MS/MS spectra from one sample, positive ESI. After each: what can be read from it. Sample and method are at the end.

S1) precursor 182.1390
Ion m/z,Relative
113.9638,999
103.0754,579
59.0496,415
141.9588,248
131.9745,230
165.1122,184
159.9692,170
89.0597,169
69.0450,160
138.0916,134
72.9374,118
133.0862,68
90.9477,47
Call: Likely formula C7H16O4 ([M+NH4]+, ion C7H20NO4+). Much of the strong signal is not assigned to this ion. RT 0.7 min.

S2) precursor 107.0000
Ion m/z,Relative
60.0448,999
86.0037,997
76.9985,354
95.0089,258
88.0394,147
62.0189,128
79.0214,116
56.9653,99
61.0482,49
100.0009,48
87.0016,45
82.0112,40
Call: No confident match or formula. RT 0.3 min.

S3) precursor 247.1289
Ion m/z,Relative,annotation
104.0529,999,
86.0965,950,C5H12N+
201.1239,787,C9H17N2O3+ (loss of CH2O2)
132.1022,707,C6H14NO2+
116.0708,605,C5H10NO2+
83.0605,571,C4H7N2+
88.0394,482,C3H6NO2+
166.0864,434,C9H12NO2+ (loss of CH7NO3)
141.1025,396,C7H13N2O+
56.0500,379,C3H6N+
212.0920,290,C10H14NO4+ (loss of H2O + NH3)
184.0430,270,
230.0483,220,
187.1080,203,C8H15N2O3+ (loss of C2H4O2)
Call: The ion is C10H19N2O5+. Class: Carboxylic acids and derivatives. Estimated probability 1.00. RT 0.6 min.

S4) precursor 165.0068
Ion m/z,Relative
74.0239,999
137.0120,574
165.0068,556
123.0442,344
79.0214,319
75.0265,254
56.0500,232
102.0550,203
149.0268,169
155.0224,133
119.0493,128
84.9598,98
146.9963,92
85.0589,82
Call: Neutral losses: CO to 137.0120. Fragments with one fitting formula: 74.0239 C2H4NO2+, 56.0500 C3H6N+. RT 0.3 min.

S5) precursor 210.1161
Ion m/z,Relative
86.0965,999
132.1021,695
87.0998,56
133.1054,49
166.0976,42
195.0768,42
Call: Tentative formulas, best first: C8H20NO3S+ (48% of fragment height). If right, neutral C8H19NO3S, [M+H]+. Under C8H20NO3S+: fragment formulas: 132.1021 C6H14NO2+, 86.0965 C5H12N+. RT 0.4 min.

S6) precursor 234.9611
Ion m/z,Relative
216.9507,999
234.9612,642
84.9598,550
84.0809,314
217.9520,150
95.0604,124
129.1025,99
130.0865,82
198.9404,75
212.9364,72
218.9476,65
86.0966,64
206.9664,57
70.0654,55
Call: Neutral losses: H2O to 216.9507. RT 0.2 min.

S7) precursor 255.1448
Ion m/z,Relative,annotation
237.1232,999,
167.0857,898,
255.1451,854,C11H19N4O3+ precursor
238.1186,537,C11H16N3O3+ (loss of NH3)
195.1132,476,C10H15N2O2+ (loss of CH4N2O)
70.0654,442,C4H8N+
84.0809,396,C5H10N+
196.0972,287,C10H14NO3+ (loss of CH5N3)
126.0551,222,C6H8NO2+
210.1239,199,C10H16N3O2+ (loss of CH3NO)
210.1127,176,
191.1181,176,
238.1072,174,
125.0711,168,C6H9N2O+
Call: The ion is C11H19N4O3+. A better scan would help confirm this. Estimated probability 0.93. RT 0.5 min.

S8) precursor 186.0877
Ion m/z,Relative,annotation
116.0707,999,C5H10NO2+ (loss of C2H2N2O)
115.0504,451,C4H7N2O2+ (loss of C3H5NO)
186.0876,372,C7H12N3O3+ precursor
70.0654,197,C4H8N+
144.0769,161,C5H10N3O2+ (loss of C2H2O)
141.0661,132,C6H9N2O2+ (loss of CH3NO)
128.0708,89,C6H10NO2+ (loss of CH2N2O)
99.0553,67,C4H7N2O+ (loss of C3H5NO2)
140.0821,55,C6H10N3O+ (loss of CH2O2)
170.0560,44,C6H8N3O3+ (loss of CH4)
Call: Tentative composition C7H12N3O3+. Estimated probability 0.81. RT 0.3 min.
Structure candidates for C7H11N3O3 [M+H]+, most likely first: N=C(N)C(=O)N1CCCC1C(=O)O (in silico) 0.11; not listed 0.89

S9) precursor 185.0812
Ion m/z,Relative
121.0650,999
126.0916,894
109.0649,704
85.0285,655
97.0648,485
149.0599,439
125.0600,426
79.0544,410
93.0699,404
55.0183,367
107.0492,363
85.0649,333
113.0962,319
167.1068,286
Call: Neutral losses: 2 H2O to 149.0599, C2H4O2 to 125.0600, CH2O2 + H2O to 121.0650. Fragments with one fitting formula: 125.0600 C7H9O2+, 121.0650 C8H9O+, 113.0962 C7H13O+, 109.0649 C7H9O+, 107.0492 C7H7O+, 97.0648 C6H9O+, 93.0699 C7H9+, 85.0649 C5H9O+, 85.0285 C4H5O2+, 79.0544 C6H7+, 55.0183 C3H3O+. RT 0.7 min.

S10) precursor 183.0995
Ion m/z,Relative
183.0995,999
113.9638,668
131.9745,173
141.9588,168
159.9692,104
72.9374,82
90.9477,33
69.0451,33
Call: Reads as inorganic or metal-containing ion. Estimated probability 0.80. RT 0.9 min.

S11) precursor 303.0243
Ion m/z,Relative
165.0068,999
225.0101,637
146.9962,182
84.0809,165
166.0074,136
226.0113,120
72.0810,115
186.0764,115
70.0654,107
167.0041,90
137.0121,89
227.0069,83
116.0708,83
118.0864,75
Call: Fragments with one fitting formula: 84.0809 C5H10N+, 72.0810 C4H10N+, 70.0654 C4H8N+. Possible markers: 84.0809 (lysine or pipecolate immonium). RT 0.3 min.

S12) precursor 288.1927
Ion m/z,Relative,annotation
143.1181,999,C7H15N2O+
72.0810,597,C4H10N+
171.1129,361,C8H15N2O2+
95.0604,110,C5H7N2+
86.0965,104,C5H12N+
84.0809,102,C5H10N+
130.0867,101,C6H12NO2+
105.0701,92,C8H9+
128.0707,81,C6H10NO2+
144.1021,75,C7H14NO2+
118.0866,65,C5H12NO2+
144.1214,62,
159.0763,56,C6H11N2O3+
69.0338,55,C4H5O+
Call: [M+H]+ of C13H25N3O4; a weak lead is Ala-Val-Val, CC(N)C(=O)NC(C(=O)NC(C(=O)O)C(C)C)C(C)C or something close to it. Estimated probability 0.60. RT 0.9 min.
Structure candidates for C13H25N3O4 [M+H]+, most likely first: Ala-Val-Val, CC(N)C(=O)NC(C(=O)NC(C(=O)O)C(C)C)C(C)C 0.60; not listed 0.40

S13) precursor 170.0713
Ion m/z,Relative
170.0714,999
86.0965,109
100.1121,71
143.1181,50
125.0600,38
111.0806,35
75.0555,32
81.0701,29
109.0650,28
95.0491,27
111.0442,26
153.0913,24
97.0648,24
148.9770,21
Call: Fragments with one fitting formula: 109.0650 C7H9O+, 95.0491 C6H7O+, 81.0701 C6H9+, 75.0555 C2H7N2O+. RT 0.6 min.

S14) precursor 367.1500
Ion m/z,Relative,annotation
229.0972,999,C13H13N2O2+
188.0709,855,C11H10NO2+
349.1395,552,C17H21N2O6+ (loss of H2O)
332.1127,486,C17H18NO6+ (loss of H2O + NH3)
146.0602,406,C9H8NO+
144.0809,375,C10H10N+
221.1286,290,C12H17N2O2+
156.0808,288,C11H10N+
130.0653,259,C9H8N+
276.1228,247,C15H18NO4+ (loss of C2H5NO3)
258.1124,221,C15H16NO3+
120.0810,208,C8H10N+
331.1291,188,C17H19N2O5+ (loss of 2 H2O)
85.0284,165,C4H5O2+
Call: [M+H]+ of C17H22N2O7; probably 1-beta-D-Glucopyranosyl-L-tryptophan, NC(Cc1cn(C2OC(CO)C(O)C(O)C2O)c2ccccc12)C(=O)O or a near isomer. Estimated probability 0.84. RT 0.9 min.
Structure candidates for C17H22N2O7 [M+H]+, most likely first: Tryptophan 2-C-mannoside, NC(Cc1c(C2OC(CO)C(O)C(O)C2O)[nH]c2ccccc12)C(=O)O 0.30; 1-beta-D-Glucopyranosyl-L-tryptophan, NC(Cc1cn(C2OC(CO)C(O)C(O)C2O)c2ccccc12)C(=O)O 0.22; O=C(O)C1Cc2c([nH]c3ccccc23)C(C(O)C(O)C(O)C(O)CO)N1 0.03; not listed 0.45

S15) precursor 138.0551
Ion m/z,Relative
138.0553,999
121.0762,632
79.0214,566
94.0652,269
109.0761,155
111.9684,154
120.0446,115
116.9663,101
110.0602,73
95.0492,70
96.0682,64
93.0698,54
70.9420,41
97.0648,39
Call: Tentative composition C7H8NO2+. Much of the strong signal is not assigned to this ion. RT 0.8 min.

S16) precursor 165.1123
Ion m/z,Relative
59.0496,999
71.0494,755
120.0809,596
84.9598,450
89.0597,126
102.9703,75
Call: Fragments with one fitting formula: 120.0809 C8H10N+, 89.0597 C4H9O2+, 59.0496 C3H7O+. Possible markers: 120.0809 (phenylalanine immonium). RT 0.9 min.

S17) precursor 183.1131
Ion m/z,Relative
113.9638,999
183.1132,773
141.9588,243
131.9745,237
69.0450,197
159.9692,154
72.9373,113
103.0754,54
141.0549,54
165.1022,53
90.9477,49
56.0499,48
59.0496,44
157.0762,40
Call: Reads as inorganic or metal-containing ion. Estimated probability 0.80. RT 0.8 min.

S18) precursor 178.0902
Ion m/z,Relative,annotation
133.0320,999,C5H9O2S+ (loss of C2H7N)
150.9512,568,
134.9564,317,
178.0891,272,C7H16NO2S+ precursor
132.0845,234,C6H14NS+ (loss of CH2O2)
84.0809,217,C5H10N+ (loss of C2H6O2S)
130.0866,217,C6H12NO2+ (loss of CH4S)
147.0443,180,
87.0441,179,C4H7O2+ (loss of C3H9NS)
172.9524,147,
85.0285,115,C4H5O2+ (loss of C3H11NS)
168.9618,113,
143.0705,110,
102.0550,110,C4H8NO2+ (loss of C3H8S)
Call: Likely formula C7H15NO2S ([M+H]+, ion C7H16NO2S+). Class: Carboxylic acids and derivatives. A better scan would help confirm this. Estimated probability 0.81. RT 0.4 min.

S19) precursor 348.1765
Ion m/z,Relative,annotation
189.0874,999,C7H13N2O4+
217.0819,682,C8H13N2O5+
154.0500,386,C7H8NO3+
86.0965,353,C5H12N+
126.0552,338,C6H8NO2+
144.0658,321,C6H10NO3+
171.0767,279,C7H11N2O3+
60.0448,220,C2H6NO+
116.0707,181,C5H10NO2+
132.1022,174,C6H14NO2+
84.0808,151,C5H10N+
74.0603,136,C3H8NO+
173.1288,93,C8H17N2O2+
136.0758,93,C8H10NO+
Call: [M+H]+ of C14H25N3O7; a weak lead is Ser-Glu-Ile, CCC(C)C(NC(=O)C(CCC(=O)O)NC(=O)C(N)CO)C(=O)O or something close to it. Estimated probability 0.51. RT 0.9 min.
Structure candidates for C14H25N3O7 [M+H]+, most likely first: Ser-Glu-Leu, CC(C)CC(NC(=O)C(CCC(=O)O)NC(=O)C(N)CO)C(=O)O 0.24; Ser-Glu-Ile, CCC(C)C(NC(=O)C(CCC(=O)O)NC(=O)C(N)CO)C(=O)O 0.07; not listed 0.69

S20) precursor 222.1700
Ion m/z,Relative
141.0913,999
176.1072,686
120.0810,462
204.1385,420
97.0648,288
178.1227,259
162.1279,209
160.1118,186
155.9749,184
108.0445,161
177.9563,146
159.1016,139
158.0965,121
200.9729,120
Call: The ion is C10H24NO4+. Much of the strong signal is not assigned to this ion. RT 0.7 min.

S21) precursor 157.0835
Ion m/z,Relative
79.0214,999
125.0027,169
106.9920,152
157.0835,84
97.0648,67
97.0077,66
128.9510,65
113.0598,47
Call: Tentative composition C6H14NaO3+. A better scan would help confirm this. Much of the strong signal is not assigned to this ion. RT 0.8 min.

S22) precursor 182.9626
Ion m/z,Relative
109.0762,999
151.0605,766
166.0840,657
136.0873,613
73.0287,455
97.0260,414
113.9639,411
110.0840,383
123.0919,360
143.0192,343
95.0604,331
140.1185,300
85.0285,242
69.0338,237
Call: Reads as inorganic or metal-containing ion. A better scan would help confirm this. Estimated probability 0.71. RT 0.2 min.

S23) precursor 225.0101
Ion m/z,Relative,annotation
165.0068,999,C5H6KN2O2+ (loss of C2H4S)
137.0121,231,C4H6KN2O+ (loss of C3H4OS)
146.9963,214,C5H4KN2O+ (loss of C2H6OS)
166.0074,136,
167.0040,84,C5H8KN2S+ (loss of C2H2O2)
183.0176,72,
225.0100,62,C7H10KN2O2S+ precursor
119.0014,54,C4H4KN2+
Call: Tentative composition C7H10KN2O2S+. Estimated probability 0.85. RT 0.3 min.

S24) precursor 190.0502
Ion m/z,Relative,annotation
162.0550,999,C9H8NO2+ (loss of CO)
163.0583,117,
86.0965,114,
132.1022,64,
137.0600,64,
143.1181,49,
176.0581,44,
114.0915,42,
Call: [M+H]+ of C10H7NO3; best candidate, uncertain: Kynurenic acid, O=C(O)c1cc(=O)c2ccccc2[nH]1. A better scan would help confirm this. Estimated probability 0.53. RT 0.7 min.
Structure candidates for C10H7NO3 [M+H]+, most likely first: Kynurenic acid, O=C(O)c1cc(=O)c2ccccc2[nH]1 0.53; 8-hydroxy-2-quinolinecarboxylic acid, O=C(O)c1ccc2cccc(O)c2n1 0.05; not listed 0.42

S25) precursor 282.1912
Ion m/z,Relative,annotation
132.1022,999,C6H14NO2+
86.0965,740,C5H12N+
152.0568,429,
84.0809,226,C5H10N+
70.0654,176,C4H8N+
130.0866,78,C6H12NO2+
85.0285,75,C4H5O2+
133.1055,70,
136.0760,68,C8H10NO+
265.1299,67,
123.0556,63,
145.0498,57,C6H9O4+
238.1187,56,
127.0392,53,C6H7O3+
Call: Likely formula C12H27NO6 ([M+H]+, ion C12H28NO6+). A better scan would help confirm this. Estimated probability 0.78. RT 0.4 min.
Structure candidates for C12H27NO6 [M+H]+, most likely first: OCCOCCOCCOCCN(CCO)CCO 0.13; OCCOCCNCCOCCOCCOCCO 0.05; not listed 0.82

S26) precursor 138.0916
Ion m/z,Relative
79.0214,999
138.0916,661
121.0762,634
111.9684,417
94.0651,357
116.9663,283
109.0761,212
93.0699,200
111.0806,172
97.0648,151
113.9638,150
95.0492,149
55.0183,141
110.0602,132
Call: Tentative composition C8H12NO+. A better scan would help confirm this. RT 0.8 min.

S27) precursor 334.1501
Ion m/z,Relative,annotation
137.0600,999,C8H9O2+
187.1445,115,
138.0632,86,
86.0965,59,
205.0974,52,
85.0285,45,C4H5O2+
Call: [M+NH4]+ of C14H20O8; probably 2-Hydroxy-4-(2-hydroxyethyl)phenyl-beta-D-glucopyranoside, OCCc1ccc(OC2OC(CO)C(O)C(O)C2O)c(O)c1 or a near isomer. Class: Organooxygen compounds. Estimated probability 0.71. RT 0.6 min.
Structure candidates for C14H20O8 [M+NH4]+, most likely first: 2-Hydroxy-4-(2-hydroxyethyl)phenyl-beta-D-glucopyranoside, OCCc1ccc(OC2OC(CO)C(O)C(O)C2O)c(O)c1 0.10; Hydroxytyrosol 1-O-glucoside, OCC1OC(OCCc2ccc(O)c(O)c2)C(O)C(O)C1O 0.08; Cimidahurinine, OCCc1ccc(O)c(OC2OC(CO)C(O)C(O)C2O)c1 0.05; not listed 0.77

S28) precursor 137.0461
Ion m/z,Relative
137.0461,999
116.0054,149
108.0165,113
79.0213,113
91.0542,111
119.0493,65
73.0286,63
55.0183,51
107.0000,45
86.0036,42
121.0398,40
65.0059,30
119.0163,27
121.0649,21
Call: Likely formula C5H4N4O ([M+H]+, ion C5H5N4O+). RT 0.3 min.

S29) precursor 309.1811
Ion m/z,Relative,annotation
309.1810,999,C16H25N2O4+ precursor
130.0866,583,C6H12NO2+
84.0809,559,C5H10N+
110.0602,338,C6H8NO+
292.1178,170,
120.0810,157,C8H10N+
264.1230,126,C14H18NO4+ (loss of C2H7N)
200.1286,106,C10H18NO3+
132.0811,95,C9H10N+
166.0865,86,C9H12NO2+
88.0758,66,C4H10NO+
86.0965,53,C5H12N+
85.0649,53,C5H9O+
97.0285,49,C5H5O2+
Call: Tentative composition C16H25N2O4+. Estimated probability 0.81. RT 0.5 min.

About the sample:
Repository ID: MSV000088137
